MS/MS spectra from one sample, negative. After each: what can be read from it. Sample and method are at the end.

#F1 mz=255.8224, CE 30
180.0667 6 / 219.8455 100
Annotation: Likely inorganic or metal-containing ion. Estimated probability 0.65. The spectrum may be mixed. Retention 0.6 min.

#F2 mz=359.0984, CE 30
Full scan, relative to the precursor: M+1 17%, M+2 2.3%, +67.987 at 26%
151.0400 100 C8H7O3-
Annotation: Tentatively COC(=O)c1ccc(OC2OC(CO)C(O)C(O)C2O)cc1 or a related isomer (C14H18O8, [M+HCOO]-). Estimated probability 0.51. Retention 0.6 min.
Structure candidates for C14H18O8 [M+HCOO]-, most likely first: COC(=O)c1ccc(OC2OC(CO)C(O)C(O)C2O)cc1 51% | COC(=O)c1cccc(OC2OC(CO)C(O)C(O)C2O)c1 3% | not listed 46%

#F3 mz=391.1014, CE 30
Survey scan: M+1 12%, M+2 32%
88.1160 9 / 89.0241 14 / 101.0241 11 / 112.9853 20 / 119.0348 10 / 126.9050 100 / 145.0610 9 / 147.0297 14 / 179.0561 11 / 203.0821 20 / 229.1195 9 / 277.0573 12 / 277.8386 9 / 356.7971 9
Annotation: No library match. No formula scored well. Retention 0.6 min.

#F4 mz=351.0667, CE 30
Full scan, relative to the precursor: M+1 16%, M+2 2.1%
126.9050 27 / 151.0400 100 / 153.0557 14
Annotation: Ion C14H18ClO8-, likely [M+Cl]- of C14H18O8; structure open. The selected precursor is its M+2 isotope peak. Estimated probability 0.71. Retention 0.6 min.

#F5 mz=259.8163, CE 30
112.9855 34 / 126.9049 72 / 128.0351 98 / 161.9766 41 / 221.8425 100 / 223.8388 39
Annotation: Likely inorganic or metal-containing ion. Estimated probability 0.80. The spectrum may be mixed. Retention 0.6 min.

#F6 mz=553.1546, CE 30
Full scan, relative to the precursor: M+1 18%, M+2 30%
79.0283 25 / 84.0161 25 / 89.0244 43 C3H5O3- / 112.9854 31 / 113.0243 26 C5H5O3- / 126.9050 54 / 158.1857 24 / 163.0037 25 / 179.0568 85 C6H11O6- / 269.0468 26 C15H9O5- / 337.1145 36 C13H21O10- / 364.1332 27 / 428.8367 23 / 517.1793 100 C19H33O16- loss of HCl
Annotation: Best ion formula, uncertain: C19H34ClO16-. Estimated probability 0.79. Retention 0.6 min.

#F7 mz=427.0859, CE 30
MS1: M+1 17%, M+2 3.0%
112.9850 100 C2H2NaO4-
Annotation: Ion formula C16H20NaO12-; adduct and structure open. This ion alone may not settle the call. Estimated probability 0.92. Retention 0.6 min.

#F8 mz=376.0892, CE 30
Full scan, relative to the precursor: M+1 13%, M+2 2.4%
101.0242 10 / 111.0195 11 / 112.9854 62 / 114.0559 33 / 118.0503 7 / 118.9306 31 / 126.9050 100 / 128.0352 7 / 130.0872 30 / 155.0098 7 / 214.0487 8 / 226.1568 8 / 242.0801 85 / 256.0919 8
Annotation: Reads as magnesium adduct ion (MgC17H17N2O5Na-). Estimated probability 0.50. Retention 0.6 min.

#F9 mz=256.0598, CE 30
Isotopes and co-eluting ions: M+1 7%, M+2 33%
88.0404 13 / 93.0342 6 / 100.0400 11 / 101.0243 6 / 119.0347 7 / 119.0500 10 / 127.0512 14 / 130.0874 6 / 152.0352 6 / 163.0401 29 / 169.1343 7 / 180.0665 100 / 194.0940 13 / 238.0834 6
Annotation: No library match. No formula scored well. Retention 0.6 min.

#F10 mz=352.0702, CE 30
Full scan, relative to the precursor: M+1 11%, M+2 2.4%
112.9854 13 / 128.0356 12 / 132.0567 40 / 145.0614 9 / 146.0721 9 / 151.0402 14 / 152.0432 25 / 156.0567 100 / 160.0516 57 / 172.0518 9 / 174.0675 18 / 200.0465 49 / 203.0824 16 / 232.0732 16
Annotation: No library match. No formula scored well. Retention 0.6 min.

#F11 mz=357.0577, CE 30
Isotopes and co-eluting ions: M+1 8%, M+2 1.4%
112.9854 100 C2H2NaO4-
Annotation: Best ion formula, uncertain: C16H14NaO8-. This ion alone may not settle the call. Estimated probability 0.75. Retention 0.6 min.

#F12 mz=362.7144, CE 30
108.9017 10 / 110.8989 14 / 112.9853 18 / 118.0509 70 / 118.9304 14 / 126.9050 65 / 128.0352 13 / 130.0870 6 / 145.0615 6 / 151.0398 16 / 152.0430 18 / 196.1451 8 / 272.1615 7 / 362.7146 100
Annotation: Likely inorganic or metal-containing ion. A better scan would help confirm this. Estimated probability 0.78. Retention 0.6 min.

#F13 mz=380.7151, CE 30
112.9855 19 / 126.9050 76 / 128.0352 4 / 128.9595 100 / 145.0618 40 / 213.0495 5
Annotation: Likely inorganic or metal-containing ion. Estimated probability 0.80. Retention 0.6 min.

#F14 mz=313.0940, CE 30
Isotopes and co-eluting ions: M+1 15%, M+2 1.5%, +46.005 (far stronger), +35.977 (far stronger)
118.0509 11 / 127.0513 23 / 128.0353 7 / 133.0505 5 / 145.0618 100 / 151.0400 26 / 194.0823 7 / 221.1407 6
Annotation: Ion formula C14H17O8-; adduct and structure open. This ion alone may not settle the call. Some main peaks are unassigned, so the spectrum may be mixed. Retention 0.6 min.

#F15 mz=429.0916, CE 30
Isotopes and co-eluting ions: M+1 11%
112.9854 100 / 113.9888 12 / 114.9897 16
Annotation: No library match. Ranked ion formulas (unconfirmed): C22H16F3N2O2S- 0.42; C16H21N4O6S2- 0.08. Retention 0.6 min.

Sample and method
Organism or sample type: Helicoverpa armigera
Mass spectrometer: Thermo Fusion Tribrid Orbitrap
Study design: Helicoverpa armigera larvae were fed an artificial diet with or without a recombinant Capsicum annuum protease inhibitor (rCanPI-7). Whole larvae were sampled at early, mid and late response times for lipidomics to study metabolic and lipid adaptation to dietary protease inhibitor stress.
Run details: method: negative mode; time: mid response (12-24 h); treatment: artificial diet (control); material: whole larvae; medium: artificial diet
Study: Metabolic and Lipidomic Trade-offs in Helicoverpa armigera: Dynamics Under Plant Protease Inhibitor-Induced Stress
